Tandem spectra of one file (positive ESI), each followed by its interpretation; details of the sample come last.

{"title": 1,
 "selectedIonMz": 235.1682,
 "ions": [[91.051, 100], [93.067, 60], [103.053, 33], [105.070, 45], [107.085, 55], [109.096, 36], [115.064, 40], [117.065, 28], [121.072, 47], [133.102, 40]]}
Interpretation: Best ion formula, uncertain: C15H23O2+. Much of the strong signal is not assigned to this ion. Retention 13.0 min.

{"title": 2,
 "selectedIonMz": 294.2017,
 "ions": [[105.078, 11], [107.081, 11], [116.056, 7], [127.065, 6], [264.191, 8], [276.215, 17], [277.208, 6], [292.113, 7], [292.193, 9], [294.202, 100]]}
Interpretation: Losses from the precursor: CH2O to 264.191. Retention 13.0 min.

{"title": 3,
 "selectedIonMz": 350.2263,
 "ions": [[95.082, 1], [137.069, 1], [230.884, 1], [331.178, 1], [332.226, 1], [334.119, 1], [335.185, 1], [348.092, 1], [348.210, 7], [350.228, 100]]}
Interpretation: Best ion formula, uncertain: C18H33NNaO4+. This ion alone may not settle the call. Retention 13.0 min.

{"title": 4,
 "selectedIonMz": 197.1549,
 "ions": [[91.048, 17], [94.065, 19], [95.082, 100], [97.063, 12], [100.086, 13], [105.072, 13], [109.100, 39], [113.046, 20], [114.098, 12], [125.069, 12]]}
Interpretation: Best ion formula, uncertain: C12H21O2+. Much of the strong signal is not assigned to this ion. Retention 12.9 min.

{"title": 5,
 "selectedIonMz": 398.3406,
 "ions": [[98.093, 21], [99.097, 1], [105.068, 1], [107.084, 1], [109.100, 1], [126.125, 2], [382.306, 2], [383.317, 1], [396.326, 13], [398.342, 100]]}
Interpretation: Ion formula C27H44NO+; adduct and structure open. Retention 12.9 min.

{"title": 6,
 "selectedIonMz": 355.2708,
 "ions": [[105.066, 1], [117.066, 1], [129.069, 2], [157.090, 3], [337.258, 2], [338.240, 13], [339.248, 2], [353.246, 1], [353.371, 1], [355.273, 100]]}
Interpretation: Losses from the precursor: NH3 to 338.240, H2O to 337.258. Tentative formulas, best first: C18H35N4O3+, score 0.86. Top candidate: [M+H]+ of C18H34N4O3. Assuming C18H35N4O3+: fragment formulas: 338.240 C18H32N3O3+, 337.258 C18H33N4O2+, 129.069 C10H9+, 117.066 C4H9N2O2+, 105.066 C3H9N2O2+. Retention 13.0 min.

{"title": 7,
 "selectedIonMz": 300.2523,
 "ions": [[93.070, 28, "C7H9+"], [95.084, 96, "C7H11+"], [105.065, 23], [107.086, 42, "C8H11+ (loss of C9H23NO3)"], [109.099, 74, "C8H13+ (loss of C9H21NO3)"], [121.096, 25], [123.112, 23], [125.137, 23], [265.213, 100, "C17H29O2+ (loss of H2O + NH3)"], [268.220, 41]]}
Interpretation: Best ion formula, uncertain: C17H34NO3+. (p = 0.70). Retention 13.0 min.

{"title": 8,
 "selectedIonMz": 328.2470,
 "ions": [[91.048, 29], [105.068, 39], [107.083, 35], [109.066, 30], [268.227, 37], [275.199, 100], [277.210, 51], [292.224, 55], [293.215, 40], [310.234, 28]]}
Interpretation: Best ion formula, uncertain: C18H34NO4+. Retention 13.0 min.

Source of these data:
Organism: Bacteria (unidentified marine isolate)
Instrument: micrOTOF-Q II
Study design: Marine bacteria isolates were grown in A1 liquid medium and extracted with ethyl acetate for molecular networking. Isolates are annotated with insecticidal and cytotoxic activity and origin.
Extract: ethyl acetate
Method: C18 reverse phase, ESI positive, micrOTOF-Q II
Insecticidal activity class: C
Material: bacterial culture extract
Medium: A1 liquid medium
Dataset: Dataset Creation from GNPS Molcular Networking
Keywords: Marine, Bacteria
Accession: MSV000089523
